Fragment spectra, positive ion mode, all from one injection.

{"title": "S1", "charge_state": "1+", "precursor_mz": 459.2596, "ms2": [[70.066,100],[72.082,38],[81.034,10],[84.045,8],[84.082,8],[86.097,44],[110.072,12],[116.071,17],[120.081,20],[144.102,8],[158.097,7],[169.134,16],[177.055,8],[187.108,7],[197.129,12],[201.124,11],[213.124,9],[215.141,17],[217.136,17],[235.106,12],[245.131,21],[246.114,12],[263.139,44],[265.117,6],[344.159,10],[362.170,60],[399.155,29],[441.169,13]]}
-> Ion C24H35N4O5+, likely [M+H]+ of C24H34N4O5; structure open. (p = 0.73). It comes off at 8.3 min.
Fragment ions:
263.139 C14H19N2O3+
246.114 C14H16NO3+
213.124 C10H17N2O3+
201.124 C9H17N2O3+
197.129 C10H17N2O2+
187.108 C8H15N2O3+
177.055 C10H9O3+
169.134 C9H17N2O+
158.097 C11H12N+
144.102 C7H14NO2+
120.081 C8H10N+
116.071 C5H10NO2+
110.072 C5H8N3+
86.097 C5H12N+
84.082 C5H10N+
84.045 C4H6NO+
81.034 C5H5O+
72.082 C4H10N+
70.066 C4H8N+

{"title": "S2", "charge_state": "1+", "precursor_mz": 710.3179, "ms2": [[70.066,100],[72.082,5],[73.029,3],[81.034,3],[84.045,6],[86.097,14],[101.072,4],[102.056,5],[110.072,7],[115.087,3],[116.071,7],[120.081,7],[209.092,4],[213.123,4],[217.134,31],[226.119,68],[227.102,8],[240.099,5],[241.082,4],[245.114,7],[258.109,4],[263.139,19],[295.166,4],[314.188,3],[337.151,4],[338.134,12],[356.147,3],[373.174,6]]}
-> Fragments with one fitting formula: 120.081 C8H10N+, 116.071 C5H10NO2+, 110.072 C5H8N3+, 102.056 C4H8NO2+, 86.097 C5H12N+, 84.045 C4H6NO+, 72.082 C4H10N+, 70.066 C4H8N+. Possible markers: 70.066 (proline immonium). It comes off at 8.2 min.

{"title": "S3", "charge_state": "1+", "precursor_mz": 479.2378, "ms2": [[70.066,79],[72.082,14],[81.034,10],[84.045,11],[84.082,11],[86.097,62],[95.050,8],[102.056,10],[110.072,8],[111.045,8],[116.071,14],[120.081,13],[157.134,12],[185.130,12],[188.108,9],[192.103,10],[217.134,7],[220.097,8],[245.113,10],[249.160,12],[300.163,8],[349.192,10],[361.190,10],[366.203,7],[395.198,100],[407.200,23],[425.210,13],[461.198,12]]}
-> Fragments with one fitting formula: 157.134 C8H17N2O+, 120.081 C8H10N+, 116.071 C5H10NO2+, 111.045 C6H7O2+, 102.056 C4H8NO2+, 95.050 C6H7O+, 86.097 C5H12N+, 84.082 C5H10N+, 84.045 C4H6NO+, 81.034 C5H5O+, 72.082 C4H10N+, 70.066 C4H8N+. Possible markers: 86.097 (leucine or isoleucine immonium), 70.066 (proline immonium). Formula candidates: C24H35N2O8+ 0.17. It comes off at 8.2 min.

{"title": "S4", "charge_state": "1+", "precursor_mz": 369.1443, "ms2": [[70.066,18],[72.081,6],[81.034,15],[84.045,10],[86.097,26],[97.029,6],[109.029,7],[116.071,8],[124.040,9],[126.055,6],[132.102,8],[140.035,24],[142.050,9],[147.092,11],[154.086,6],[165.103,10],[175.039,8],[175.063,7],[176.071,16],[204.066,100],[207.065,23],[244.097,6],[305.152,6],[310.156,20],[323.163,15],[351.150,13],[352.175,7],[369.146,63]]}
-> Ion C20H21N2O5+, likely [M+H]+ of C20H20N2O5; structure open. (p = 0.84). It comes off at 8.3 min.
Fragment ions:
369.146 C20H21N2O5+ precursor
207.065 C11H11O4+
204.066 C11H10NO3+
176.071 C10H10NO2+
175.039 C10H7O3+
165.103 C9H13N2O+
154.086 C8H12NO2+
147.092 C9H11N2+
142.050 C6H8NO3+
140.035 C6H6NO3+
132.102 C6H14NO2+
126.055 C6H8NO2+
124.040 C6H6NO2+
116.071 C5H10NO2+
109.029 C6H5O2+
97.029 C5H5O2+
86.097 C5H12N+
84.045 C4H6NO+
81.034 C5H5O+
72.081 C4H10N+
70.066 C4H8N+

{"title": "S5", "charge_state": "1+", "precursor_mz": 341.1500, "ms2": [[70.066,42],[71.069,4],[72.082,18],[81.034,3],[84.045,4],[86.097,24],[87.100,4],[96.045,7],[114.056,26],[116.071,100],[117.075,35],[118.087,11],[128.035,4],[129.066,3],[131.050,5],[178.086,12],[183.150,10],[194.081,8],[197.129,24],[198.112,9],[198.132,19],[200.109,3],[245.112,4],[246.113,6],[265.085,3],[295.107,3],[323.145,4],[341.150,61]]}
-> Ion C19H21N2O4+, likely [M+H]+ of C19H20N2O4; structure open. This scan alone may not settle the call. (p = 0.74). It comes off at 8.3 min.
Fragment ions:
341.150 C19H21N2O4+ precursor
246.113 C14H16NO3+ loss of C5H5NO
194.081 C10H12NO3+
178.086 C10H12NO2+
131.050 C9H7O+
128.035 C5H6NO3+
118.087 C5H12NO2+
116.071 C5H10NO2+
114.056 C5H8NO2+
96.045 C5H6NO+
86.097 C5H12N+
84.045 C4H6NO+
72.082 C4H10N+
70.066 C4H8N+

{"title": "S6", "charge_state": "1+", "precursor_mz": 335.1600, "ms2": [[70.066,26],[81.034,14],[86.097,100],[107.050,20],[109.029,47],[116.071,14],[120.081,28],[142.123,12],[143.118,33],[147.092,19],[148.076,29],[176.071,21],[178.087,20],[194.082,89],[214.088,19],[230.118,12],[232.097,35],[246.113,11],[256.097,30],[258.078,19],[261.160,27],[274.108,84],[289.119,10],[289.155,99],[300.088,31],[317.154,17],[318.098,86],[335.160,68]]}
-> Precursor loses C2H6O to 289.119, C2H2O3 to 261.160. Fragments with one fitting formula: 147.092 C9H11N2+, 143.118 C7H15N2O+, 120.081 C8H10N+, 116.071 C5H10NO2+, 109.029 C6H5O2+, 107.050 C7H7O+, 86.097 C5H12N+, 81.034 C5H5O+, 70.066 C4H8N+. Possible markers: 120.081 (phenylalanine immonium), 86.097 (leucine or isoleucine immonium), 70.066 (proline immonium). It comes off at 8.3 min.

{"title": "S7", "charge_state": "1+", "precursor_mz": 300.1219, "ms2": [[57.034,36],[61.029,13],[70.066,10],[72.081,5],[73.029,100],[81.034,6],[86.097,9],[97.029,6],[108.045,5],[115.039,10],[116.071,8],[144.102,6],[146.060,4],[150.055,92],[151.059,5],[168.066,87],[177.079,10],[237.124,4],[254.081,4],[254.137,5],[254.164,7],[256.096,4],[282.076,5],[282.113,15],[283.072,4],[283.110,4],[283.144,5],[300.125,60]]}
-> Precursor loses H2O to 282.113. Formula candidates: C17H18NO4+ 0.81. The first would be C17H17NO4 as [M+H]+. Assuming C17H18NO4+: main product ions: 282.113 C17H16NO3+, 168.066 C8H10NO3+, 150.055 C8H8NO2+, 116.071 C5H10NO2+, 115.039 C5H7O3+, 108.045 C6H6NO+, 97.029 C5H5O2+, 86.097 C5H12N+, 81.034 C5H5O+, 73.029 C3H5O2+, 72.081 C4H10N+, 70.066 C4H8N+, 61.029 C2H5O2+, 57.034 C3H5O+. It comes off at 8.2 min.

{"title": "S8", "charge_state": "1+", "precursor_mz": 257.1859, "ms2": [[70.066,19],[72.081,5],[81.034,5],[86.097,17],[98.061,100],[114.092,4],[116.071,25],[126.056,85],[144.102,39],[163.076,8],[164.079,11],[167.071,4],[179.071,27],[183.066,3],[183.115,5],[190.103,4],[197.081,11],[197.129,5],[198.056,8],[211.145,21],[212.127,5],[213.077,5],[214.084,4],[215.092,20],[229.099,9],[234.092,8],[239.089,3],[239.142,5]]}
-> Tentative composition C13H25N2O3+. (p = 0.52). It comes off at 8.3 min.
Fragment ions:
211.145 C11H19N2O2+ loss of C2H6O
197.129 C10H17N2O2+ loss of C3H8O
183.115 C9H15N2O2+ loss of C4H10O
144.102 C7H14NO2+
126.056 C6H8NO2+
116.071 C5H10NO2+
98.061 C5H8NO+
86.097 C5H12N+
81.034 C5H5O+
72.081 C4H10N+
70.066 C4H8N+

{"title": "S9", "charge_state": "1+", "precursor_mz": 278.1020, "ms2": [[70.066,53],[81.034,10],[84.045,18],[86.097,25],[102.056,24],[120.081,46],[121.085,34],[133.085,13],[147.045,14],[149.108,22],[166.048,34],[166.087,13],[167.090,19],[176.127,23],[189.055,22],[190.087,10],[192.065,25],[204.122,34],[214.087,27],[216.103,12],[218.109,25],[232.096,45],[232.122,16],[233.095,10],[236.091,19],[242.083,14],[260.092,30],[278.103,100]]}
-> Tentative composition C14H16NO5+. (p = 0.82). It comes off at 8.3 min.
Fragment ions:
278.103 C14H16NO5+ precursor
260.092 C14H14NO4+ loss of H2O
242.083 C14H12NO3+ loss of 2 H2O
216.103 C13H14NO2+ loss of CH2O3
214.087 C13H12NO2+ loss of CH2O2 + H2O
192.065 C10H10NO3+ loss of C4H6O2
190.087 C11H12NO2+ loss of C3H4O3
189.055 C11H9O3+ loss of C3H7NO2
166.087 C9H12NO2+
147.045 C9H7O2+
120.081 C8H10N+
102.056 C4H8NO2+
84.045 C4H6NO+
81.034 C5H5O+
70.066 C4H8N+

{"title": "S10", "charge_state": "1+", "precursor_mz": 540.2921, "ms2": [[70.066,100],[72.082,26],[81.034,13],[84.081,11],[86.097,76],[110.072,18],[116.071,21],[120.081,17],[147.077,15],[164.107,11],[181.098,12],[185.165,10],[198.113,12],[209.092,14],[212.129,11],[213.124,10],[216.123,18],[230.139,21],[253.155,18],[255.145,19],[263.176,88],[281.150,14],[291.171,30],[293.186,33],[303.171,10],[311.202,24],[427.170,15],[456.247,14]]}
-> Fragments with one fitting formula: 147.077 C5H11N2O3+, 120.081 C8H10N+, 116.071 C5H10NO2+, 110.072 C5H8N3+, 86.097 C5H12N+, 84.081 C5H10N+, 81.034 C5H5O+, 72.082 C4H10N+, 70.066 C4H8N+. Possible markers: 120.081 (phenylalanine immonium), 110.072 (histidine immonium), 86.097 (leucine or isoleucine immonium). Formula candidates: C26H42N3O9+ 0.14. It comes off at 8.2 min.

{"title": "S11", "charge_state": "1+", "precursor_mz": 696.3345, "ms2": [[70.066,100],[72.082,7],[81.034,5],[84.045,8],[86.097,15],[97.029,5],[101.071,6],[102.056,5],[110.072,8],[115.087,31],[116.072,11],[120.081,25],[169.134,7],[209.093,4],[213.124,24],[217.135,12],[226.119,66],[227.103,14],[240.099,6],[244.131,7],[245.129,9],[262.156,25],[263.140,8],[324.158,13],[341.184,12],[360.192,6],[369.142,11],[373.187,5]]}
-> Fragments with one fitting formula: 169.134 C9H17N2O+, 120.081 C8H10N+, 116.072 C5H10NO2+, 115.087 C5H11N2O+, 110.072 C5H8N3+, 101.071 C4H9N2O+, 86.097 C5H12N+, 84.045 C4H6NO+, 81.034 C5H5O+, 72.082 C4H10N+, 70.066 C4H8N+. Possible markers: 120.081 (phenylalanine immonium), 86.097 (leucine or isoleucine immonium), 70.066 (proline immonium). It comes off at 8.3 min.

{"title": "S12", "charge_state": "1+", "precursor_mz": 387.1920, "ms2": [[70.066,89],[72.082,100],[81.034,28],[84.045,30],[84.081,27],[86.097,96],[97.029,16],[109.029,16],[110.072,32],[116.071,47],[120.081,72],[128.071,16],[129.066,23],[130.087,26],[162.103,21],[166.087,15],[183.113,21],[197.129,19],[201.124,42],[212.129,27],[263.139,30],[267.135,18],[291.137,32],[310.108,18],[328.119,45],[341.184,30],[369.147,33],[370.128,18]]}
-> Precursor loses C3H9N to 328.119. Fragments with one fitting formula: 162.103 C9H12N3+, 130.087 C6H12NO2+, 129.066 C5H9N2O2+, 128.071 C6H10NO2+, 120.081 C8H10N+, 116.071 C5H10NO2+, 110.072 C5H8N3+, 109.029 C6H5O2+, 97.029 C5H5O2+, 86.097 C5H12N+, 84.081 C5H10N+, 84.045 C4H6NO+, 81.034 C5H5O+, 72.082 C4H10N+, 70.066 C4H8N+. Possible markers: 120.081 (phenylalanine immonium), 110.072 (histidine immonium), 86.097 (leucine or isoleucine immonium). It comes off at 8.2 min.

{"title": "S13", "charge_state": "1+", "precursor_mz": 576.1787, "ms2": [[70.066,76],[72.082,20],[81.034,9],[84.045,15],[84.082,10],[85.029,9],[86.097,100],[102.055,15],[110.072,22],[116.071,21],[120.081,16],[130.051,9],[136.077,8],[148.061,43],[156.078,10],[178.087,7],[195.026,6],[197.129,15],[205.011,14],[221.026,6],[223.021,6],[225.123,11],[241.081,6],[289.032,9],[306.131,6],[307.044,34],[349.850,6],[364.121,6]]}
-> Fragments with one fitting formula: 136.077 C8H10NO+, 130.051 C5H8NO3+, 120.081 C8H10N+, 116.071 C5H10NO2+, 110.072 C5H8N3+, 102.055 C4H8NO2+, 86.097 C5H12N+, 85.029 C4H5O2+, 84.082 C5H10N+, 84.045 C4H6NO+, 81.034 C5H5O+, 72.082 C4H10N+, 70.066 C4H8N+. Possible markers: 120.081 (phenylalanine immonium), 110.072 (histidine immonium), 86.097 (leucine or isoleucine immonium). It comes off at 8.2 min.

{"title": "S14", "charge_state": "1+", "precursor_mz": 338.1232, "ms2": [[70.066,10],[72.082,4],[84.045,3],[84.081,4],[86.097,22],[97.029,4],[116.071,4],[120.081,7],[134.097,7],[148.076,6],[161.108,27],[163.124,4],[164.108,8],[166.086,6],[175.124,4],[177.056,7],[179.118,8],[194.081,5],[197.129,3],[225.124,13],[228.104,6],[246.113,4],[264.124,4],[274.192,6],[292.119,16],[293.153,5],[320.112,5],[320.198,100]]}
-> Ion C16H20NO7+, likely [M+H]+ of C16H19NO7; structure open. Some main peaks are unassigned, so the spectrum may be mixed. It comes off at 8.3 min.

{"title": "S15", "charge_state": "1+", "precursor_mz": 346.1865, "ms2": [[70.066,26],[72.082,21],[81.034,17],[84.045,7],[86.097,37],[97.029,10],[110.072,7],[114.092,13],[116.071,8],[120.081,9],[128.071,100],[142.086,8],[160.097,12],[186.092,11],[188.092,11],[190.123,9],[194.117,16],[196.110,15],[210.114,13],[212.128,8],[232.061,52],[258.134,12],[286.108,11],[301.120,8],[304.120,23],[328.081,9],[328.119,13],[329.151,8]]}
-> Fragments with one fitting formula: 128.071 C6H10NO2+, 120.081 C8H10N+, 116.071 C5H10NO2+, 114.092 C6H12NO+, 110.072 C5H8N3+, 97.029 C5H5O2+, 86.097 C5H12N+, 84.045 C4H6NO+, 81.034 C5H5O+, 72.082 C4H10N+, 70.066 C4H8N+. Possible markers: 86.097 (leucine or isoleucine immonium), 70.066 (proline immonium). It comes off at 8.3 min.

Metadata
Source given for the study: cereal vinegar sediment (food)
Acquired on: Q Exactive HF-X
Study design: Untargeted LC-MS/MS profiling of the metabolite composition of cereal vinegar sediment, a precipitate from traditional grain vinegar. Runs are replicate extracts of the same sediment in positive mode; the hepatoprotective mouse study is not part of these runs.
This injection: material: cereal vinegar sediment; extract: 80% methanol; method: positive mode, HSS T3, Q Exactive HF-X
Study: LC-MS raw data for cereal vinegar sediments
